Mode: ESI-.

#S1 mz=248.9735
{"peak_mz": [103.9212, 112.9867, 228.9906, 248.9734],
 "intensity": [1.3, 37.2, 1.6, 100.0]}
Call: Likely inorganic or metal-containing ion. The spectrum may be mixed. Elutes at 24.6 min. Energy setting: 30.

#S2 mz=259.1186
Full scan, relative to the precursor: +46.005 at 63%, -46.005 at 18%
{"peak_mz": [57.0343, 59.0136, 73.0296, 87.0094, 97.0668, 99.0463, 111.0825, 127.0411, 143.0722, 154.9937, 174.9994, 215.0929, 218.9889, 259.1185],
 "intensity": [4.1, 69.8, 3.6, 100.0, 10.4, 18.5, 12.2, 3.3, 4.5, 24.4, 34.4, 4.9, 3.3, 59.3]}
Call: Tentative composition C12H19O6-. Elutes at 24.9 min. Energy setting: 30.
Assigned peaks: 57.0343: C3H5O- | 59.0136: C2H3O2- | 87.0094: C3H3O3- | 97.0668: C6H9O- | 111.0825: C7H11O- | 143.0722: C7H11O3- | 215.0929: C10H15O5- loss of C2H4O | 259.1185: C12H19O6- precursor

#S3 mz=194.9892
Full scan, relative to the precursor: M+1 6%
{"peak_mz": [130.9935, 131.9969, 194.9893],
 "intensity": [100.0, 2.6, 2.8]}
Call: Tentative composition C4HF6O2-. This ion alone may not settle the call. Elutes at 24.6 min. Energy setting: 30.
Assigned peaks: 130.9935: C3F5- loss of CHFO2 | 194.9893: C4HF6O2- precursor

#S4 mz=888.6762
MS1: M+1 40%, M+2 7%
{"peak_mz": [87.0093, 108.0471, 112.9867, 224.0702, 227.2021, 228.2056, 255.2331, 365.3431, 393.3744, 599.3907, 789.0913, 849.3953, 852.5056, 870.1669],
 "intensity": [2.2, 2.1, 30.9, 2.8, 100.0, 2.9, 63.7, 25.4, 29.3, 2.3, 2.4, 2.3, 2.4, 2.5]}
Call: Tentative composition C49H94NO12-. This ion alone may not settle the call. Elutes at 24.9 min. Energy setting: 30.
Assigned peaks: 227.2021: C14H27O2- | 255.2331: C16H31O2- | 365.3431: C24H45O2- | 393.3744: C26H49O2-

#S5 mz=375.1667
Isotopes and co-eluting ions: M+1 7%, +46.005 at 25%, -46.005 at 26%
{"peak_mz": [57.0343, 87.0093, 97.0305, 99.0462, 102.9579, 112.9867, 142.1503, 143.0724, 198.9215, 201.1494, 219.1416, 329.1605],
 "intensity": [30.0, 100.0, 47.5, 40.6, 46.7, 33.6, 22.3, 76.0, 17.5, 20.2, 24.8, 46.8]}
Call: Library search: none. No formula scored well. Mass differences fit CH2O2 to 329.1605. Small ions: 87.0093 C3H3O3-, 57.0343 C3H5O-. Elutes at 24.6 min. Energy setting: 30.

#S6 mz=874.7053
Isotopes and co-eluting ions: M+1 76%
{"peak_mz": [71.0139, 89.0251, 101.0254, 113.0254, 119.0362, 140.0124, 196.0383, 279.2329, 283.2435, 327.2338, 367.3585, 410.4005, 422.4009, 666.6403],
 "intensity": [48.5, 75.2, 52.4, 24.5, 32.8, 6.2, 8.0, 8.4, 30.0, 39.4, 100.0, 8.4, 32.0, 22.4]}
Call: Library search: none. No formula scored well. Small ions: 89.0251 C3H5O3-, 71.0139 C3H3O2-. Commonly read as 89.0251 (lactate), though other structures fit. Elutes at 24.9 min. Energy setting: 30.

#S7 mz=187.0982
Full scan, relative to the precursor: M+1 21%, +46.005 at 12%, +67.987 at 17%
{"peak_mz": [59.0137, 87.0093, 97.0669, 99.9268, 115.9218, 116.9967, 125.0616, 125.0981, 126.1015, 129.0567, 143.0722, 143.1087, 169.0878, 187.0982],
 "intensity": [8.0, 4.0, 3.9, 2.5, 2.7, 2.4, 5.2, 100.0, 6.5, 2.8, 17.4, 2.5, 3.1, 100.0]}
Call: Tentative composition C9H15O4-. The call may need more than this one scan. Elutes at 24.9 min. Energy setting: 30.
Assigned peaks: 59.0137: C2H3O2- | 125.0616: C7H9O2- loss of C2H6O2 | 125.0981: C8H13O- loss of CH2O3 | 143.0722: C7H11O3- loss of C2H4O | 187.0982: C9H15O4- precursor

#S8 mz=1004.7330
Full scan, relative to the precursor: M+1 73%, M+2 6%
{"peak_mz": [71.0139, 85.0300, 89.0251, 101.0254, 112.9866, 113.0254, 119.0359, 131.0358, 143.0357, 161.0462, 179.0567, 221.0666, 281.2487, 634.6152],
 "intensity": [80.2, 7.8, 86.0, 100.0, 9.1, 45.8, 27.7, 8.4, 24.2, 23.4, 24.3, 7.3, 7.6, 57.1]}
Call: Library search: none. No formula scored well. Small ions: 89.0251 C3H5O3-, 85.0300 C4H5O2-, 71.0139 C3H3O2-. Commonly read as 89.0251 (lactate), though other structures fit. Elutes at 24.6 min. Energy setting: 30.

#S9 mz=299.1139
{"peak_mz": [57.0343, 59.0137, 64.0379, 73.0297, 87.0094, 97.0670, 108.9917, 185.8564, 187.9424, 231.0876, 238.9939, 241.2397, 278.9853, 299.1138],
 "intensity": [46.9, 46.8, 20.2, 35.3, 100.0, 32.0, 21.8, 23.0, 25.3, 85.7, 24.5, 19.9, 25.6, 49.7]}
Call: Tentative composition C14H19O7-. The spectrum may be mixed. Elutes at 24.8 min. Energy setting: 30.
Assigned peaks: 57.0343: C3H5O- | 59.0137: C2H3O2- | 73.0297: C3H5O2- | 87.0094: C3H3O3- | 231.0876: C10H15O6- loss of C4H4O | 299.1138: C14H19O7- precursor

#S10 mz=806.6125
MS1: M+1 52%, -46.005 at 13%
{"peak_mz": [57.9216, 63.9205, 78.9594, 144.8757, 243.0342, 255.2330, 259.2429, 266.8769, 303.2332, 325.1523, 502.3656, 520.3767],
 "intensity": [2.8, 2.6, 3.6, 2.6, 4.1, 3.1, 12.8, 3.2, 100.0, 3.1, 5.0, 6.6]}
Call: Tentative composition C47H85NO7P-. Likely class: Glycerophospholipids. Elutes at 24.6 min. Energy setting: 30.
Assigned peaks: 259.2429: C19H31- | 303.2332: C20H31O2- | 502.3656: C27H53NO5P- | 520.3767: C27H55NO6P-

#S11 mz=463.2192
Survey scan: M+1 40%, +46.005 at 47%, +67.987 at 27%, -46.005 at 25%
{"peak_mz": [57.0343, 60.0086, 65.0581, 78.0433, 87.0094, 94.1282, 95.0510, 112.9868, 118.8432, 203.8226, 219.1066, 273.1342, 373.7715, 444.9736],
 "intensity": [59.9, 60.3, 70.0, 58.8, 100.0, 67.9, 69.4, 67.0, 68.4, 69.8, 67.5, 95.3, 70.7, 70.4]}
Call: Tentative composition C21H35O11-. This scan alone may not settle the call. Much of the strong signal is not assigned to this ion. Elutes at 24.7 min. Energy setting: 30.

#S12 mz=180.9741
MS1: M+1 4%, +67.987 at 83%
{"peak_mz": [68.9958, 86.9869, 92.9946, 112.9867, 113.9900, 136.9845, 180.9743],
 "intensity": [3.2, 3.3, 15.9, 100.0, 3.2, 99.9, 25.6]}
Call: Likely inorganic or metal-containing ion. Elutes at 24.8 min. Energy setting: 30.

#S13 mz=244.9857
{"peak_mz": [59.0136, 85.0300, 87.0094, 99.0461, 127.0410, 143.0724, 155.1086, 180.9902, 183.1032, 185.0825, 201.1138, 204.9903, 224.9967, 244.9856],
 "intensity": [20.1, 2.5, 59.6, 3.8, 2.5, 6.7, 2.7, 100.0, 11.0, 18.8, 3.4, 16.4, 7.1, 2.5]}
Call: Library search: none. No formula scored well. Small ions: 87.0094 C3H3O3-, 59.0136 C2H3O2-. The spectrum may be mixed. Elutes at 24.6 min. Energy setting: 30.

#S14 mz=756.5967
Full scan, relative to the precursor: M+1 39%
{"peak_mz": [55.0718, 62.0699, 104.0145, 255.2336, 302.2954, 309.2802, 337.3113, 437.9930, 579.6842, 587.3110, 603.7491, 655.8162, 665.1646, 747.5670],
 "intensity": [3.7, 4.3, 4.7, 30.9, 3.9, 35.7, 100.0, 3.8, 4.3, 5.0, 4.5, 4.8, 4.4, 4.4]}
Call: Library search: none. Candidate ion formulas, none certain: C43H82NO9- (53% of fragment height). Elutes at 24.7 min. Energy setting: 30.

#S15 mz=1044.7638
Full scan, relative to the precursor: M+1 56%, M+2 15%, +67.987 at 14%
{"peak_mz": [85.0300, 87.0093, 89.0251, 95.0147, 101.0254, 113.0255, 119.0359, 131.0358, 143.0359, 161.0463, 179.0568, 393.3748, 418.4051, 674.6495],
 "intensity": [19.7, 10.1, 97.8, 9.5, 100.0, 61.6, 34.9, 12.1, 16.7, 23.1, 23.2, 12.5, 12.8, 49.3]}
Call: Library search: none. No formula scored well. Small ions: 95.0147 C5H3O2-, 89.0251 C3H5O3-, 87.0093 C3H3O3-, 85.0300 C4H5O2-. Commonly read as 89.0251 (lactate), though other structures fit. Elutes at 25.1 min. Energy setting: 30.

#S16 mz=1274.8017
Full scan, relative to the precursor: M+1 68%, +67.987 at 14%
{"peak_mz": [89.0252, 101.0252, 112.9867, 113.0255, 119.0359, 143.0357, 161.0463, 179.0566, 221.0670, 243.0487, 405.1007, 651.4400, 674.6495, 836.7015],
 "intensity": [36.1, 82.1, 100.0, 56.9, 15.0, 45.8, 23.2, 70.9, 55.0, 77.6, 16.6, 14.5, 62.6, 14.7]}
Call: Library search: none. No formula scored well. Small ions: 101.0252 C4H5O3-, 89.0252 C3H5O3-. Commonly read as 89.0252 (lactate), though other structures fit. Elutes at 24.9 min. Energy setting: 30.

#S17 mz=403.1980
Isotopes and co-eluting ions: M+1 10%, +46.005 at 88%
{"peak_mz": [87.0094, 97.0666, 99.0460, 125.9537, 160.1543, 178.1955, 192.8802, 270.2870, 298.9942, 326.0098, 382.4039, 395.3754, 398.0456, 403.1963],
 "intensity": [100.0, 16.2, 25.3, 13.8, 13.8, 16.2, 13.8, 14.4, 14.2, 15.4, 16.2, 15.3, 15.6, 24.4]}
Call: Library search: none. Candidate ion formulas, none certain: C19H31O9- (33% of fragment height). Small ions: 99.0460 C5H7O2-, 97.0666 C6H9O-, 87.0094 C3H3O3-. Elutes at 24.8 min. Energy setting: 30.

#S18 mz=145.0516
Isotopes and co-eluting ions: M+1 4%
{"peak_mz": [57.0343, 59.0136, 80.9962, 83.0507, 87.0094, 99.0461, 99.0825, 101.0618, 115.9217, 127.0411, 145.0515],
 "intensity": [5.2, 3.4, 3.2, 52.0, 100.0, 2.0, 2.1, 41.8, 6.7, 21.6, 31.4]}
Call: Tentative composition C6H9O4-. Elutes at 24.8 min. Energy setting: 30.
Assigned peaks: 57.0343: C3H5O- loss of C3H4O3 | 83.0507: C5H7O- loss of CH2O3 | 87.0094: C3H3O3- loss of C3H6O | 101.0618: C5H9O2- loss of CO2 | 127.0411: C6H7O3- loss of H2O | 145.0515: C6H9O4- precursor

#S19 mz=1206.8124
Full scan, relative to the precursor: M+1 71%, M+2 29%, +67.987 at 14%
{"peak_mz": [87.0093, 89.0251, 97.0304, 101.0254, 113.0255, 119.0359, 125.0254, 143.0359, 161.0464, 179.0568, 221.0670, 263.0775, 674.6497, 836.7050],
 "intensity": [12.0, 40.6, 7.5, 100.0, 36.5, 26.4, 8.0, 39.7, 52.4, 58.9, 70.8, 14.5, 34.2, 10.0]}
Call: Tentatively iGb3Cer d18:1/26:1, CCCCCCCCC=CCCCCCCCCCCCCCCCC(=O)NC(COC1OC(CO)C(OC2OC(CO)C(O)C(OC3OC(CO)C(O)C(O)C3O)C2O)C(O)C1O)C(O)C=CCCCCCCCCCCCCC or a related isomer (C62H115NO18, [M+HCOO]-). Likely class: Sphingolipids. Elutes at 24.8 min. Energy setting: 30.
Possible structures for C62H115NO18 [M+HCOO]- (probability): CCCCCCCCC=CCCCCCCCCCCCCCCCC(=O)NC(COC1OC(CO)C(OC2OC(CO)C(OC3OC(CO)C(O)C(O)C3O)C(O)C2O)C(O)C1O)C(O)C=CCCCCCCCCCCCCC, p=10% | CCCCCCCCC=CCCCCCCCC(=O)NC(COC1OC(CO)C(OC2OC(CO)C(OC3OC(CO)C(O)C(O)C3O)C(O)C2O)C(O)C1O)C(O)C=CCCCCCCCCCCCCCCCCCCCCC, p=7% | iGb3Cer d18:1/26:1, CCCCCCCCC=CCCCCCCCCCCCCCCCC(=O)NC(COC1OC(CO)C(OC2OC(CO)C(O)C(OC3OC(CO)C(O)C(O)C3O)C2O)C(O)C1O)C(O)C=CCCCCCCCCCCCCC, p=6% | CCCCCCCC=CCCCCCCCC(=O)NC(COC1OC(CO)C(OC2OC(CO)C(OC3OC(CO)C(O)C(O)C3O)C(O)C2O)C(O)C1O)C(O)C=CCCCCCCCCCCCCCCCCCCCCCC, p=5% | CCCCCCCCCC=CCCCCCCCC(=O)NC(COC1OC(CO)C(OC2OC(CO)C(OC3OC(CO)C(O)C(O)C3O)C(O)C2O)C(O)C1O)C(O)C=CCCCCCCCCCCCCCCCCCCCC, p=5% | something else, p=67%
Assigned peaks: 87.0093: C3H3O3- | 89.0251: C3H5O3- | 97.0304: C5H5O2- | 101.0254: C4H5O3- | 113.0255: C5H5O3- | 119.0359: C4H7O4- | 125.0254: C6H5O3- | 143.0359: C6H7O4- | 161.0464: C6H9O5- | 179.0568: C6H11O6- | 221.0670: C8H13O7- | 263.0775: C10H15O8-

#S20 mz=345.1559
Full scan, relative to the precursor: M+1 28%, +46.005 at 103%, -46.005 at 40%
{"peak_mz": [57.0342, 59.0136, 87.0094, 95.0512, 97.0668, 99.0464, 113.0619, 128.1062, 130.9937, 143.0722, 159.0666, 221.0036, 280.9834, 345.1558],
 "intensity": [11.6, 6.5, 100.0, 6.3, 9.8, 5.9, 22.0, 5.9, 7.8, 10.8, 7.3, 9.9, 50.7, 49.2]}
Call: Tentative composition C16H25O8-. The call may need more than this one scan. Elutes at 24.8 min. Energy setting: 30.
Assigned peaks: 57.0342: C3H5O- | 59.0136: C2H3O2- | 87.0094: C3H3O3- | 95.0512: C6H7O- | 97.0668: C6H9O- | 143.0722: C7H11O3- | 159.0666: C7H11O4- | 345.1558: C16H25O8- precursor

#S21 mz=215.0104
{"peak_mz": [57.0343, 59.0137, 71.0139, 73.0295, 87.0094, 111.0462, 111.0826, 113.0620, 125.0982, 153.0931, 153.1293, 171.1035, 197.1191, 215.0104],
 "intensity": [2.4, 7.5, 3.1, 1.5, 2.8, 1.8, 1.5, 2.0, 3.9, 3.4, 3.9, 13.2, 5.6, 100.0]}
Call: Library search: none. No formula scored well. Small ions: 87.0094 C3H3O3-, 73.0295 C3H5O2-, 71.0139 C3H3O2-, 59.0137 C2H3O2-, 57.0343 C3H5O-. The spectrum may be mixed. Elutes at 24.8 min. Energy setting: 30.

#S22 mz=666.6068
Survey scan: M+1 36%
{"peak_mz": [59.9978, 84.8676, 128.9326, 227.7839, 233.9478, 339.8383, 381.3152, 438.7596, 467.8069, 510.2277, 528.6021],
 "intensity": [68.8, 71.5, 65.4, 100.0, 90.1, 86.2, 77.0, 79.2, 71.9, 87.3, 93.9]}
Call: Likely inorganic or metal-containing ion. Elutes at 25.0 min. Energy setting: 30.

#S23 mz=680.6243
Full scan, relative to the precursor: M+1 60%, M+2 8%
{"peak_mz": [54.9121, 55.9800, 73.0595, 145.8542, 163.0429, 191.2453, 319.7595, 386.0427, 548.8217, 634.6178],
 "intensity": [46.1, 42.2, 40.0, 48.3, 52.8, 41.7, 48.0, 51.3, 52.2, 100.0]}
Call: Likely inorganic or metal-containing ion. Elutes at 24.7 min. Energy setting: 30.

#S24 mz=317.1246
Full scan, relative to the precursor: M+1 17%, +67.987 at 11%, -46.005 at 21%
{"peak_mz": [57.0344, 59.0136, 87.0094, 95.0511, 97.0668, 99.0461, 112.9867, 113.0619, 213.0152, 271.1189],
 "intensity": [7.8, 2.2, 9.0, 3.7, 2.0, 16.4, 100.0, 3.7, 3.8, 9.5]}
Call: Tentative composition C14H21O8-. This ion alone may not settle the call. Elutes at 24.6 min. Energy setting: 30.

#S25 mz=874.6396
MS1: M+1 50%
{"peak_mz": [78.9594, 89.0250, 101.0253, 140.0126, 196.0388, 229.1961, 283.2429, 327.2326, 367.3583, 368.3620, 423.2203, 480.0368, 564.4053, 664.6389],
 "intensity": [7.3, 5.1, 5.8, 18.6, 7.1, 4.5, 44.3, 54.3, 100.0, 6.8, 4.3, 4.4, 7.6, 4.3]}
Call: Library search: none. No formula scored well. Small ions: 101.0253 C4H5O3-, 89.0250 C3H5O3-. Elutes at 24.8 min. Energy setting: 30.

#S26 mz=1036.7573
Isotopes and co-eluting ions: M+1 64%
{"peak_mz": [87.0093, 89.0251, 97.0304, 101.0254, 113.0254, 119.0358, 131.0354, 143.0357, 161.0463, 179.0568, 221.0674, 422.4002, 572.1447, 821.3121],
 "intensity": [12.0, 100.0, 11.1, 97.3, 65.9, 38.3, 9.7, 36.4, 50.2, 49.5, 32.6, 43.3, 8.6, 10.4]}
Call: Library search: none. No formula scored well. Small ions: 97.0304 C5H5O2-, 89.0251 C3H5O3-, 87.0093 C3H3O3-. Commonly read as 89.0251 (lactate), though other structures fit. Elutes at 24.6 min. Energy setting: 30.

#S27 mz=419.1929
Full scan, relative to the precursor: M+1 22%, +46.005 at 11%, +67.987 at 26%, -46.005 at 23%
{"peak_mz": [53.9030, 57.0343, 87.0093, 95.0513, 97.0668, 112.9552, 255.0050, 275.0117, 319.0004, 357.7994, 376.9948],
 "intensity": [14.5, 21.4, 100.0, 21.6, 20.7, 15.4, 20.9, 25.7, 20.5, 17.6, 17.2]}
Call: Tentative composition C19H31O10-. Elutes at 24.8 min. Energy setting: 30.
Assigned peaks: 57.0343: C3H5O- | 87.0093: C3H3O3- | 95.0513: C6H7O- | 97.0668: C6H9O-

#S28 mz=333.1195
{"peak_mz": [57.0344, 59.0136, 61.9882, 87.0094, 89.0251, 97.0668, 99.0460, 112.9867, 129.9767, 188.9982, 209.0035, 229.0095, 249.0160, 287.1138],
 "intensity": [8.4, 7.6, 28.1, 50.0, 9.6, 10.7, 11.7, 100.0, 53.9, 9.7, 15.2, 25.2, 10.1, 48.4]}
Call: Tentative composition C14H21O9-. This ion alone may not settle the call. The spectrum may be mixed. Elutes at 24.6 min. Energy setting: 30.

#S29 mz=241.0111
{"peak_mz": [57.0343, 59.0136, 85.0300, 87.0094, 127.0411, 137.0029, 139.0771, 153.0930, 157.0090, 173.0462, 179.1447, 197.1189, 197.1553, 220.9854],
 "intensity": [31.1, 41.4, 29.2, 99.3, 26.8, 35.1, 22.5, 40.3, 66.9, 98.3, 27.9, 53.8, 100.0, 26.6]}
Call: Composition C6H10O8P-; not identified further. May be an in-source fragment. The spectrum may be mixed. Elutes at 24.8 min. Energy setting: 30.

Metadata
Organism or sample type: Homo sapiens
Acquired on: Thermo Q Exactive Orbitrap
Preparation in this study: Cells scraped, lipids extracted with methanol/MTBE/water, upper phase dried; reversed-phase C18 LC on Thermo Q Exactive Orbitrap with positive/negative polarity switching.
Run details: strain: MiaPaCa-2; material: pancreatic cancer cells; extract: methanol/MTBE/water lipid extraction (upper MTBE phase); chromatography: Reversed phase; Cadenza CD-C18 HPLC column (3.0 μm) 2.0 mm i.d. x 150 mm length (Imtakt, CD025)
Data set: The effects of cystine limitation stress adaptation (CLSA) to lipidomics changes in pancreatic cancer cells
